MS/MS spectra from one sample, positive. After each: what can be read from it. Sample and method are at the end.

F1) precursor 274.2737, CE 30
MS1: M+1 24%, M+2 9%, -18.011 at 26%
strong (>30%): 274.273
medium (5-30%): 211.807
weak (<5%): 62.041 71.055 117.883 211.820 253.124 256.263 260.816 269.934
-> Ion formula probably C16H36NO2+. Elutes at 16.5 min.

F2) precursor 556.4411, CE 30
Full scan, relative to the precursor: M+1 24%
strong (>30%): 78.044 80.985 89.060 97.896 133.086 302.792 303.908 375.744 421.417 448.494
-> Ion C28H62NO9+, likely [M+NH4]+ of C28H58O9; structure open. Much of the strong signal is not assigned to this ion. Elutes at 16.3 min.

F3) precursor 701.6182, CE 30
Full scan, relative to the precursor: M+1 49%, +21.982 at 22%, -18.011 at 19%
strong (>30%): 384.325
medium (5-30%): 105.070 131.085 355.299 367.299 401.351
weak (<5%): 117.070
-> Ion formula probably C44H81N2O4+. Class: Fatty Acyls. Elutes at 16.4 min.
Chance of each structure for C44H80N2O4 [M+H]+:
- CCCCCCC(O)CCCCCCCCCCC(=O)NCc1cccc(CNC(=O)CCCCCCCCCCC(O)CCCCCC)c1 0.50
- something else 0.50
Peak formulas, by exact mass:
- 105.070: C8H9+
- 117.070: C9H9+
- 131.085: C10H11+

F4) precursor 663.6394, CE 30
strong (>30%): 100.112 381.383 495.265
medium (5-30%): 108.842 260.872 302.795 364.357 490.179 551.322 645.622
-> Ion formula C42H83N2O3+; adduct and structure open. Another ion of the same compound would help confirm this. The spectrum may be mixed. Elutes at 16.5 min.

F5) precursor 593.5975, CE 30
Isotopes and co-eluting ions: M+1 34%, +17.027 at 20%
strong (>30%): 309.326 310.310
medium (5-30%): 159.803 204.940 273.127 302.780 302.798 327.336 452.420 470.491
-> Ion formula probably C38H77N2O2+. Elutes at 16.4 min.

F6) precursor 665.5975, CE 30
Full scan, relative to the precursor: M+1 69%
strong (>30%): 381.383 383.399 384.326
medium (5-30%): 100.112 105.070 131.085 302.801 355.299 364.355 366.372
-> Not annotated. Elutes at 16.4 min.

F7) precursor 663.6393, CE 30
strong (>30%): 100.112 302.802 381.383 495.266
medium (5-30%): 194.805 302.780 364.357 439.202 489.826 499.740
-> Ion formula probably C42H83N2O3+. Another ion of the same compound would help confirm this. The spectrum may be mixed. Elutes at 16.3 min.

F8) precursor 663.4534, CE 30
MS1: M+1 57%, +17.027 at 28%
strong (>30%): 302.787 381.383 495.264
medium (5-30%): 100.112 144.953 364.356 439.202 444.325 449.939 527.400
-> Unknown. Elutes at 16.3 min.

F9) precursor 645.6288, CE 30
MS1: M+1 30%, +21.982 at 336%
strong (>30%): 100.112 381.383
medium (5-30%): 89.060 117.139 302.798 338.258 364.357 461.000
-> Ion formula C42H81N2O2+; adduct and structure open. Elutes at 16.3 min.

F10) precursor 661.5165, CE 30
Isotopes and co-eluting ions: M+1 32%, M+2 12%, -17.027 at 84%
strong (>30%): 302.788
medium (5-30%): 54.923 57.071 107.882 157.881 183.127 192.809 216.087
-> Ion formula probably C39H74KO5+. Another ion of the same compound would help confirm this. Much of the strong signal is not assigned to this ion. Elutes at 16.4 min.

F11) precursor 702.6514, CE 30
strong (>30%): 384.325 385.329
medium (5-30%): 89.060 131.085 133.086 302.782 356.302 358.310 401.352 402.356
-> Not annotated. The spectrum may be mixed. Elutes at 16.4 min.

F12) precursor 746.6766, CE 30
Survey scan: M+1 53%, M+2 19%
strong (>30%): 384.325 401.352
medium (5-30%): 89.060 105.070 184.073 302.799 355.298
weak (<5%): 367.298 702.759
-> Tentative formulas, best first: C46H88N3O4+ 0.40. Elutes at 16.5 min.

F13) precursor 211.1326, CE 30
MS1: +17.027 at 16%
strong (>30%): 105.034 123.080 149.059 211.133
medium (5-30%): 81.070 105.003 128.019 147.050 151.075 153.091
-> Ion C12H19O3+, likely [M+H]+ of C12H18O3; structure open. Elutes at 16.6 min.
Peak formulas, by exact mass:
- 81.070: C6H9+
- 105.034: C7H5O+
- 123.080: C8H11O+
- 149.059: C9H9O2+
- 151.075: C9H11O2+
- 153.091: C9H13O2+
- 211.133: precursor

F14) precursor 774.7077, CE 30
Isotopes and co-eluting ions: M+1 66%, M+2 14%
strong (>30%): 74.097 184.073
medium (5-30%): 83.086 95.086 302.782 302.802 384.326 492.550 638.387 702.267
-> Unknown. Elutes at 16.3 min.

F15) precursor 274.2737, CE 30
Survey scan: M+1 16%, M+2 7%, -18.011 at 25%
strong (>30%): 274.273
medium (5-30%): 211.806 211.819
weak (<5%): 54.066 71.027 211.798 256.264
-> Ion formula probably C16H36NO2+. Elutes at 16.4 min.

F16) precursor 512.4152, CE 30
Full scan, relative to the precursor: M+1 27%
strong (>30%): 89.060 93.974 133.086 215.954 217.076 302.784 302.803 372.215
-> Ion formula probably C26H58NO8+. Much of the strong signal is not assigned to this ion. Elutes at 16.4 min.

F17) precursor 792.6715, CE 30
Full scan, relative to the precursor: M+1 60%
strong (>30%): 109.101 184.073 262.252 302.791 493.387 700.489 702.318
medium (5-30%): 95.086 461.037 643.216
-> No confident match or formula. Elutes at 16.3 min.

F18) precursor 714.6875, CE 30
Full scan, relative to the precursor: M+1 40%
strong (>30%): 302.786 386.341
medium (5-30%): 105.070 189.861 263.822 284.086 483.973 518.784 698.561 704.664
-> No confident match or formula. Elutes at 16.3 min.

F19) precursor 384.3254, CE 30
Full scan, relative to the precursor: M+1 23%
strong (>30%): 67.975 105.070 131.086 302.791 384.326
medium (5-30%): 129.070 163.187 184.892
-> Ion formula probably C26H42NO+. Elutes at 16.5 min.
Peak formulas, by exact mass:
- 105.070: C8H9+
- 129.070: C10H9+
- 131.086: C10H11+
- 384.326: precursor

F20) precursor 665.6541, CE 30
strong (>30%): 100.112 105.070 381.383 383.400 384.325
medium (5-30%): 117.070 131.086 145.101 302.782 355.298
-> Ion formula probably C42H85N2O3+. The spectrum may be mixed. Elutes at 16.5 min.

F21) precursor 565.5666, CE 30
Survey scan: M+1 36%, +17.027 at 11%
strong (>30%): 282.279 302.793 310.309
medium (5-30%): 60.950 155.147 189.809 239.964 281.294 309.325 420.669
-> Ion formula probably C36H73N2O2+. A better scan would help confirm this. Elutes at 16.5 min.

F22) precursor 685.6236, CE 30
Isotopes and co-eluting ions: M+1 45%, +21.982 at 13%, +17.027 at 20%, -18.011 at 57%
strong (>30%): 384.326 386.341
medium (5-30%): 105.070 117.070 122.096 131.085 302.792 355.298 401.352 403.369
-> Ion formula probably C44H81N2O3+. Elutes at 16.3 min.

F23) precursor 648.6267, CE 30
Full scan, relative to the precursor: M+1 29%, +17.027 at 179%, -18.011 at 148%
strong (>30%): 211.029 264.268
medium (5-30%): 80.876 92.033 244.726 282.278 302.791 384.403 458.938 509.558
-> Ion formula probably C42H82NO3+. A better scan would help confirm this. Much of the strong signal is not assigned to this ion. Elutes at 16.5 min.

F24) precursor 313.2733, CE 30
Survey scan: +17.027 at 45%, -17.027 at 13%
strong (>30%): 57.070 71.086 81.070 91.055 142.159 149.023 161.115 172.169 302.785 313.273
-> Ion formula C19H37O3+; adduct and structure open. A better scan would help confirm this. Elutes at 16.4 min.

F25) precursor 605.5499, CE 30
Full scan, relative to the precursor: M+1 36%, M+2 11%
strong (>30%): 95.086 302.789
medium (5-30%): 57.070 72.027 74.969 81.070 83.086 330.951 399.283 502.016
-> Ion formula C39H73O4+; adduct and structure open. A better scan would help confirm this. Much of the strong signal is not assigned to this ion. Elutes at 16.4 min.

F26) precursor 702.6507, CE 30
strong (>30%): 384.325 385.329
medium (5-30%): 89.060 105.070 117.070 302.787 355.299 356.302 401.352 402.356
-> Not annotated. The spectrum may be mixed. Elutes at 16.5 min.

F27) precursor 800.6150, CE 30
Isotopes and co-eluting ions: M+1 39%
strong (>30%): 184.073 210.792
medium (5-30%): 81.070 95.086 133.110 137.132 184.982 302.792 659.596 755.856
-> Ion formula C45H87NO8P+; adduct and structure open. Much of the strong signal is not assigned to this ion. Elutes at 16.3 min.

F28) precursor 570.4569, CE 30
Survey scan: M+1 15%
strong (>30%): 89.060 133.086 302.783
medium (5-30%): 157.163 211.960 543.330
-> Ion formula probably C29H64NO9+. Elutes at 16.5 min.
Peak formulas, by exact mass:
- 89.060: C4H9O2+
- 133.086: C6H13O3+

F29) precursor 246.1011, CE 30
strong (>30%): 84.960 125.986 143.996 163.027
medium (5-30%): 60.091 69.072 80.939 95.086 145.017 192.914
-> Probably not a sample metabolite as such: calcium adduct ion, CaC9H20NO4+. Elutes at 16.5 min.

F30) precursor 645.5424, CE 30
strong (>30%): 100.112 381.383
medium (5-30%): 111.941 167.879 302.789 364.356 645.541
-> Ion formula probably C39H74NaO5+. Another ion of the same compound would help confirm this. Much of the strong signal is not assigned to this ion. The spectrum may be mixed. Elutes at 16.4 min.

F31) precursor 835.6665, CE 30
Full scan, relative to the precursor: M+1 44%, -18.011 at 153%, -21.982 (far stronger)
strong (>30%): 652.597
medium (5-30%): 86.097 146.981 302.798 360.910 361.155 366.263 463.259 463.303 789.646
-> Likely the lipid SM 42:2;O2 (C47H93N2O6P, [M+Na]+). A better scan would help confirm this. Elutes at 16.6 min.
Peak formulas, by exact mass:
- 86.097: C5H12N+

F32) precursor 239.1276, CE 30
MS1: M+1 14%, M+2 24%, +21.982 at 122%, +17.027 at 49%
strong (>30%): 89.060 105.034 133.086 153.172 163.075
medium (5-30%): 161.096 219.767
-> Ion C13H19O4+, likely [M+H]+ of C13H18O4; structure open. A better scan would help confirm this. Elutes at 16.3 min.
Chance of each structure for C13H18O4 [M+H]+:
- 2-[2-(2-methoxyethoxy)ethoxy]-1-phenylethanone, COCCOCCOCC(=O)c1ccccc1 0.12
- 1-(2-hydroxypropoxy)propan-2-yl benzoate, CC(O)COCC(C)OC(=O)c1ccccc1 0.08
- something else 0.80
Peak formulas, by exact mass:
- 89.060: C4H9O2+
- 105.034: C7H5O+
- 133.086: C6H13O3+
- 161.096: C11H13O+
- 163.075: C10H11O2+

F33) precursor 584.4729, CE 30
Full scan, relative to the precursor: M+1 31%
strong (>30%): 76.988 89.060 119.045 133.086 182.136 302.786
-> Ion formula probably C30H66NO9+. Elutes at 16.3 min.
Chance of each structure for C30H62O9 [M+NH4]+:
- CCCCCCCCCCCCCCOCCOCCOCCOCCOCCOCCOCCOCCO 0.39
- something else 0.61
Peak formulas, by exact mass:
- 76.988: CHO4+
- 89.060: C4H9O2+
- 133.086: C6H13O3+

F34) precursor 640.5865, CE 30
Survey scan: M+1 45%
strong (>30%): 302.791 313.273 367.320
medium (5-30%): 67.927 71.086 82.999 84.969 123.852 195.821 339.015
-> Ion formula probably C39H78NO5+. Much of the strong signal is not assigned to this ion. Elutes at 16.4 min.

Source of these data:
Mass spectrometer: Thermo Q Exactive HF-X Orbitrap
Study design: Hep3B liver cells expressing wild type or I148M mutant PNPLA3 were grown with or without oleic acid to study effects on the cellular lipidome. The design crosses genotype with oleic acid supplementation, with three biological replicates and technical injections each.
Method: data-dependent MS2, positive mode
Run type: pooled QC
Run details: material: Hep3B Cells; chromatography: Reversed phase; Thermo Accucore C30 (150 x 2.1mm,2.6um)
Data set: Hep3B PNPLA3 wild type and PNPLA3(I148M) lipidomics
